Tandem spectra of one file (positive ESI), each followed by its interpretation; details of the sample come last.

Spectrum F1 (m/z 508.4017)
+++, >20%: m/z 445.3314 [C28H45O4+ (C2H9NO lost)] 167.0705 [C9H11O3+] 427.3178 95.0857 [C7H11+] 81.0700 [C6H9+]
++, 5-20%: m/z 151.0758 [C9H11O2+] 165.0916 [C10H13O2+] 69.0701 [C5H9+] 109.1015 [C8H13+] 123.1170 [C9H15+] 67.0544 [C5H7+] 149.0965 [C10H13O+] 189.0910 [C12H13O2+] 207.1017 [C12H15O3+] 83.0857 [C6H11+] 55.0545 [C4H7+] 205.1222 [C13H17O2+] 93.0700 [C7H9+] 137.0601 [C8H9O2+] 107.0858 [C8H11+]
+, <5%: m/z 57.0703 [C4H9+] 203.1077 [C13H15O2+] 121.1012 [C9H13+] 175.1132 91.0543 175.0747 97.1015 71.0860 133.1014 221.1184 135.1165 193.0856 105.0703 79.0543 205.0872 237.1823
Interpretation: Ion C30H54NO5+, likely [M+NH4]+ of C30H50O5; structure open. Estimated probability 0.83. RT 8.2 min.

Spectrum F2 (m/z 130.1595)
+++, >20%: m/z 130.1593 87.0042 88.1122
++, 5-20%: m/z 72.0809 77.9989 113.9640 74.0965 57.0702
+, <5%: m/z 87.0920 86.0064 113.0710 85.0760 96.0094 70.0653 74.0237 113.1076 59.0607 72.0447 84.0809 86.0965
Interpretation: Ion formula C8H20N+; adduct and structure open. May be an in-source fragment. RT 8.1 min.

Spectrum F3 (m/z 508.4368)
+++, >20%: m/z 165.0913 [C10H13O2+] 445.3321 167.0707 [C9H11O3+] 149.0963 [C10H13O+] 81.0700 [C6H9+] 95.0859 [C7H11+] 151.0759 [C9H11O2+]
++, 5-20%: m/z 427.3681 69.0701 [C5H9+] 109.1014 [C8H13+] 67.0545 [C5H7+] 123.1171 [C9H15+] 189.0908 [C12H13O2+] 93.0701 [C7H9+] 427.3153 55.0547 [C4H7+] 137.0600 [C8H9O2+] 205.1229 [C13H17O2+] 79.0545 [C6H7+] 121.1016 [C9H13+] 91.0541 [C7H7+]
+, <5%: m/z 97.1014 [C7H13+] 207.1002 203.1075 [C13H15O2+] 168.9944 105.0702 [C8H9+] 175.0764 [C11H11O2+] 173.1319 [C13H17+] 107.0857 [C8H11+] 57.0703 [C4H9+] 147.1163 [C11H15+] 166.0165 147.0801 [C10H11O+] 150.8826 126.0871 104.1071
Interpretation: Ion C31H58NO4+, likely [M+NH4]+ of C31H54O4; structure open. A better scan would help confirm this. Estimated probability 0.77. RT 8.2 min.

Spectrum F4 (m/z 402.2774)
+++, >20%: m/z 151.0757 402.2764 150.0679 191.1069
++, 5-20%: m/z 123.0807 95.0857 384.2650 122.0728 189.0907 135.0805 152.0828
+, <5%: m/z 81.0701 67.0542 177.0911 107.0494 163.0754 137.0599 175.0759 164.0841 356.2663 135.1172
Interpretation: Tentative formulas, best first: C21H41NO4P+ 0.56; C23H36N3O3+ 0.11. If right, neutral C21H40NO4P, [M+H]+. Assuming C21H41NO4P+: main product ions: 384.2650 C21H39NO3P+, 135.0805 C9H11O+, 123.0807 C8H11O+, 95.0857 C7H11+, 81.0701 C6H9+. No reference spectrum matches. RT 8.1 min.

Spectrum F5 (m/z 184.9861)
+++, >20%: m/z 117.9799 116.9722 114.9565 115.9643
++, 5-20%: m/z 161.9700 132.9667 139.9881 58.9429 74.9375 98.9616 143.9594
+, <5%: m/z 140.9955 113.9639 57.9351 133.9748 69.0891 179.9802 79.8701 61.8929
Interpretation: Likely inorganic or metal-containing ion. Estimated probability 0.80. RT 8.2 min.

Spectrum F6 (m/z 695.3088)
+++, >20%: m/z 695.3101 [precursor] 563.2606 605.2766 [C36H37N4O5+ (C3H6O3 lost)]
++, 5-20%: m/z 445.2395 503.2423 430.2117 [C26H28N3O3+] 459.2562 461.0323 371.7737 373.2329 83.9531
Interpretation: Ion C39H43N4O8+, likely [M+H]+ of C39H42N4O8; structure open. A better scan would help confirm this. Estimated probability 0.73. RT 8.1 min.
Ranked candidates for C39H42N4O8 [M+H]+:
  0.23 C=Cc1c(C)c2cc3[nH]c(cc4nc(cc5nc(cc1[nH]2)C(C)=C5CCC(=O)OC1OC(CO)C(O)C1O)C(CCC(=O)O)=C4C)c(C)c3C=C
  0.03 C=Cc1c(C)c2cc3nc(cc4nc(cc5c(C=C)c(C)c(cc1[nH]2)n5C1OC(CO)C(O)C1O)C(C)=C4CCC(=O)O)C(CCC(=O)O)=C3C (in silico)
  0.74 something else

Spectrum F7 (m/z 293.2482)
+++, >20%: m/z 81.0700 [C6H9+] 67.0545 [C5H7+] 95.0857 [C7H11+] 109.1015 [C8H13+]
++, 5-20%: m/z 123.1170 [C9H15+] 293.2488 [precursor] 93.0701 [C7H9+] 107.0858 [C8H11+] 137.1329 [C10H17+] 79.0543 [C6H7+] 55.0546 [C4H7+] 187.1486 105.0699 [C8H9+] 121.1015 [C9H13+] 261.2217 [C18H29O+ (CH4O lost)] 95.0495 [C6H7O+] 151.1124 [C10H15O+] 69.0701 [C5H9+] 91.0542 [C7H7+] 251.0044 159.1171 [C12H15+]
+, <5%: m/z 151.1495 119.0858 [C9H11+] 135.1171 [C10H15+] 57.0703
Interpretation: Tentatively the lipid FA 18:3 methyl ester (C19H32O2, [M+H]+). Estimated probability 0.83. RT 8.2 min.

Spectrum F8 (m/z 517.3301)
+++, >20%: m/z 517.3306 [precursor] 123.1172 [C9H15+]
++, 5-20%: m/z 81.0700 [C6H9+] 67.0545 [C5H7+] 95.0856 [C7H11+] 444.3810 109.1016 [C8H13+] 69.0700 [C5H9+] 483.3820
+, <5%: m/z 254.3157 57.0701 [C4H9+] 61.0050
Interpretation: [M+K]+ of C29H50O5; a weak lead is Cc1c(C)c2c(c(C)c1O)CCC(C)(CCCC(C)CCCC(C)(O)CCC(O)C(C)(C)O)O2 or something close to it. Class: Prenol lipids. This ion alone may not settle the call. Estimated probability 0.50. RT 8.1 min.

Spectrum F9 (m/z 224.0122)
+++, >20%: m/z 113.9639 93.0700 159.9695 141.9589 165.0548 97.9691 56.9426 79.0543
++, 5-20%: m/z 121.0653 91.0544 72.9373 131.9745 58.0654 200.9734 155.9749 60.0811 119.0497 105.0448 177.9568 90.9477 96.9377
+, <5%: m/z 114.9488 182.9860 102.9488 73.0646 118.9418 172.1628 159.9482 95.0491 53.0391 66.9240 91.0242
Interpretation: Likely inorganic or metal-containing ion. Estimated probability 0.80. RT 8.3 min.

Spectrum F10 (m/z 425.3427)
+++, >20%: m/z 165.0913 [C10H13O2+] 425.3424 [precursor] 81.0701 [C6H9+]
++, 5-20%: m/z 95.0860 [C7H11+] 109.1014 [C8H13+] 245.1539 [C16H21O2+] 69.0700 [C5H9+] 217.1227 [C14H17O2+] 137.0963 [C9H13O+] 189.0914 [C12H13O2+] 175.0757 [C11H11O2+] 205.1225 [C13H17O2+] 119.0860 [C9H11+] 83.0856 [C6H11+] 55.0546 [C4H7+] 203.1059 [C13H15O2+] 67.0544 [C5H7+] 149.0963 [C10H13O+] 177.0906 [C11H13O2+] 121.1010 [C9H13+]
+, <5%: m/z 93.0699 [C7H9+] 191.1068 [C12H15O2+] 123.1178 [C9H15+] 107.0856 [C8H11+] 79.0543 109.8507 151.1119 137.1325 145.1236 61.9883
Interpretation: [M+H]+ of C29H44O2; a weak lead is alpha-Tocotrienol, CC(C)=CCCC(C)=CCCC(C)=CCCC1(C)CCc2c(C)c(O)c(C)c(C)c2O1 or something close to it. Class: Prenol lipids. Estimated probability 0.52. RT 8.1 min.
Ranked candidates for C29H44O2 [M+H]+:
  0.38 alpha-Tocotrienol, CC(C)=CCCC(C)=CCCC(C)=CCCC1(C)CCc2c(C)c(O)c(C)c(C)c2O1
  0.03 C=CC(=C(C)CCC=C(C)CCCC(C)C)C1(C)CCc2c(C)c(O)c(C)c(C)c2O1
  0.59 something else

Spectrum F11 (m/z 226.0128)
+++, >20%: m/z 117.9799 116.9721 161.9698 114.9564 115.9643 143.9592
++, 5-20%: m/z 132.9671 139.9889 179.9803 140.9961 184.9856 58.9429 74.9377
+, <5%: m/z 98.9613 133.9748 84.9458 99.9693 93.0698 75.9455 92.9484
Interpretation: Likely inorganic or metal-containing ion. Estimated probability 0.80. RT 8.1 min.

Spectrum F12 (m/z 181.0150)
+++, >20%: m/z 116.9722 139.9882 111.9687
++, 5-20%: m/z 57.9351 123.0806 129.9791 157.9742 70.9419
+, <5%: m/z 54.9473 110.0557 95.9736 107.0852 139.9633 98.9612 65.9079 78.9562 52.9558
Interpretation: Likely inorganic or metal-containing ion. Estimated probability 0.80. RT 8.1 min.

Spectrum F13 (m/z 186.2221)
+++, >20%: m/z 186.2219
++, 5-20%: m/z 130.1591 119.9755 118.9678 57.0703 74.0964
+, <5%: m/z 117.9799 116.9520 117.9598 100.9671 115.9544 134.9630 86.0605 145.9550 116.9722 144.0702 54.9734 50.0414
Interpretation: Ion formula C12H28N+; adduct and structure open. RT 8.1 min.

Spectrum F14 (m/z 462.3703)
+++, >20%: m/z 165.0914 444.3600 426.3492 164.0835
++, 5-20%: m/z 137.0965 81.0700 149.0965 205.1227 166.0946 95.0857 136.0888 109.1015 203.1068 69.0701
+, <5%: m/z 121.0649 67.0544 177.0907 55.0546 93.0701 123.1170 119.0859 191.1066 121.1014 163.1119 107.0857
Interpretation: Mass differences fit H2O to 444.3600, 2 H2O to 426.3492. Tentative formulas, best first: C27H48N3O3+ 0.77; C25H53NO4P+ 0.22. If right, neutral C27H47N3O3, [M+H]+. Assuming C27H48N3O3+: main product ions: 444.3600 C27H46N3O2+, 426.3492 C27H44N3O+, 205.1227 C13H17O2+, 203.1068 C13H15O2+, 165.0914 C10H13O2+, 149.0965 C10H13O+, 137.0965 C9H13O+, 121.0649 C8H9O+, 109.1015 C8H13+, 95.0857 C7H11+, 81.0700 C6H9+, 69.0701 C5H9+, 67.0544 C5H7+. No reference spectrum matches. RT 8.1 min.

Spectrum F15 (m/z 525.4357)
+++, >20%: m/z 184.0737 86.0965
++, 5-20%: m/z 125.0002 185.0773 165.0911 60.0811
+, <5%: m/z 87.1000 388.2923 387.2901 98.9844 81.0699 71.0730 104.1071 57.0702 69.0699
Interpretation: By mass alone: 86.0965 C5H12N+, 60.0811 C3H10N+. No confident formula. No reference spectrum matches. RT 8.2 min.

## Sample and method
Organism: Mus musculus
Instrument: Q Exactive
Dataset: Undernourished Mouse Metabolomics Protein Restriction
